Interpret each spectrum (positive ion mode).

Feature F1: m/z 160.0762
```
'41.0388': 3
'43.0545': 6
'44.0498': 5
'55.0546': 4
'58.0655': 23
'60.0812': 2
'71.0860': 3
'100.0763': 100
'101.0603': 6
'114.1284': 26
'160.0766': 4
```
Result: Composition C10H10NO+; not identified further. Energy setting: 50.

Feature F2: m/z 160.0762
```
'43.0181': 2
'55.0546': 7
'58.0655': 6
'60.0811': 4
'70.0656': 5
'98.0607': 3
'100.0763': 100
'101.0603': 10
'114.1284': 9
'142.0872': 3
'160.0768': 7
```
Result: Composition C10H10NO+; not identified further. Energy setting: 50.

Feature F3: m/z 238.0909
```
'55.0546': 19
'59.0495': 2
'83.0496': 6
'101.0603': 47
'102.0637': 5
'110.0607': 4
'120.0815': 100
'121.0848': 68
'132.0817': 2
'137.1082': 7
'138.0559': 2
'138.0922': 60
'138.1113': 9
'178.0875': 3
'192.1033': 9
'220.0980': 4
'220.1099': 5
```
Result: Tentative composition C11H13N2O4+. The selected precursor is its M+1 isotope peak. Confidence 0.76. Energy setting: 30.

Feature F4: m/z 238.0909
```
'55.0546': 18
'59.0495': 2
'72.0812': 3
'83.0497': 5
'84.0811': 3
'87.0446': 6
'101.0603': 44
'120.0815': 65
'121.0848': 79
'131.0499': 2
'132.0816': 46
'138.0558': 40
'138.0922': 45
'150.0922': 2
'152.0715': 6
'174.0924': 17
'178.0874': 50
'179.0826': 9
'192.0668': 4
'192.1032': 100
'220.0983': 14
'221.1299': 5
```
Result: Tentative composition C11H13N2O4+. The selected precursor is its M+1 isotope peak. Confidence 0.76. Energy setting: 30.

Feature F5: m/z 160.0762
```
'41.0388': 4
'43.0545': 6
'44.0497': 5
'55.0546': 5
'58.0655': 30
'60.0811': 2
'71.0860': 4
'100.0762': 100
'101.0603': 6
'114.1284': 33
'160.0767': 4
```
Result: Composition C10H10NO+; not identified further. Energy setting: 50.

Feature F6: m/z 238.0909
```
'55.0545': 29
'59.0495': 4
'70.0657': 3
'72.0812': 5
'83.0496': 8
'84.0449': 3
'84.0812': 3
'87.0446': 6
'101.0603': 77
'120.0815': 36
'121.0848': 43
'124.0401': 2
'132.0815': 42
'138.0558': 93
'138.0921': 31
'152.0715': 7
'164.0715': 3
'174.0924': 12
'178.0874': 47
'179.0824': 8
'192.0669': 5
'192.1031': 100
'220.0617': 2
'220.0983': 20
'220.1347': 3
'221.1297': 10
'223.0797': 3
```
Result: Tentative composition C11H13N2O4+. The selected precursor is its M+1 isotope peak. Confidence 0.75. Energy setting: 30.

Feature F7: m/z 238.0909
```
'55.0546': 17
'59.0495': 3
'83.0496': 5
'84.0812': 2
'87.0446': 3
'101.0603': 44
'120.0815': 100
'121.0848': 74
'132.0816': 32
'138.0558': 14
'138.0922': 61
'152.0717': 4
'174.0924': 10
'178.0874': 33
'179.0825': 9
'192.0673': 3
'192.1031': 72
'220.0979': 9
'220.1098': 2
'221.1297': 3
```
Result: Tentative composition C11H13N2O4+. The selected precursor is its M+1 isotope peak. Confidence 0.76. Energy setting: 30.

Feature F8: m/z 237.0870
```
'55.0546': 2
'101.0603': 6 C5H9O2+
'120.0815': 100 C8H10N+
'137.1082': 6 C8H13N2+ (loss of C3O4)
```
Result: Likely formula C11H12N2O4 ([M+H]+, ion C11H13N2O4+). Confidence 0.73. Energy setting: 30.

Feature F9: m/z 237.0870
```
'55.0546': 5 C4H7+
'101.0603': 12 C5H9O2+
'120.0815': 100 C8H10N+
'137.1082': 14 C8H13N2+ (loss of C3O4)
```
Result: Likely formula C11H12N2O4 ([M+H]+, ion C11H13N2O4+). Confidence 0.73. Energy setting: 30.

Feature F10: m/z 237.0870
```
'120.0814': 100 C8H10N+
```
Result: Likely formula C11H12N2O4 ([M+H]+, ion C11H13N2O4+). Confidence 0.73. Energy setting: 30.

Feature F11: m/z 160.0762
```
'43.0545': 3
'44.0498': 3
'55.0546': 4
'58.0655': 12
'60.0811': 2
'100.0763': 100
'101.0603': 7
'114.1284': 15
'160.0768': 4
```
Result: Composition C10H10NO+; not identified further. Energy setting: 50.

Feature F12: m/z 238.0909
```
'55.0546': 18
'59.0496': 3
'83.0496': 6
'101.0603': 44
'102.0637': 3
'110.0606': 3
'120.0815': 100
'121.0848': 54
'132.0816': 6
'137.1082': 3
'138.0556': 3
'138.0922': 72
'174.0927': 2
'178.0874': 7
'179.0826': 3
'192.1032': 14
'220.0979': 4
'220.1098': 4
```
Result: Tentative composition C11H13N2O4+. The selected precursor is its M+1 isotope peak. Confidence 0.76. Energy setting: 30.

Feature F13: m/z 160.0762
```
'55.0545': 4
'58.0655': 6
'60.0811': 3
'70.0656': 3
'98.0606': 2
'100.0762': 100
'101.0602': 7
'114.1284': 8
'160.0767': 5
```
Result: Composition C10H10NO+; not identified further. Energy setting: 50.

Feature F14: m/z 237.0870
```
'120.0815': 100 C8H10N+
```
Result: Tentative composition C11H13N2O4+. A better scan would help confirm this. Confidence 0.76. Energy setting: 30.

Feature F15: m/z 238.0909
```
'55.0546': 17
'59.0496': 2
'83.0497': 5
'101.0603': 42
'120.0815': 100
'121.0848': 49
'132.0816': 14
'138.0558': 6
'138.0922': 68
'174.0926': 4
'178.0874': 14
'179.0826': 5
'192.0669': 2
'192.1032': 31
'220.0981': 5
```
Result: Tentative composition C11H13N2O4+. The selected precursor is its M+1 isotope peak. Confidence 0.76. Energy setting: 30.

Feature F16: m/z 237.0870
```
'120.0814': 100 C8H10N+
```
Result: Tentative composition C11H13N2O4+. A better scan would help confirm this. Confidence 0.76. Energy setting: 30.

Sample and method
MS platform: Thermo Orbitrap Exploris 480
Extract: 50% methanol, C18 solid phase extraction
Material: feces
Clinical group: healthy control
Sample: sample source: Fecal sample; condition: Control; chromatography: Reversed phase; CORTECS UPLC T3 (50 x 2.1mm, 1.6um)
Title: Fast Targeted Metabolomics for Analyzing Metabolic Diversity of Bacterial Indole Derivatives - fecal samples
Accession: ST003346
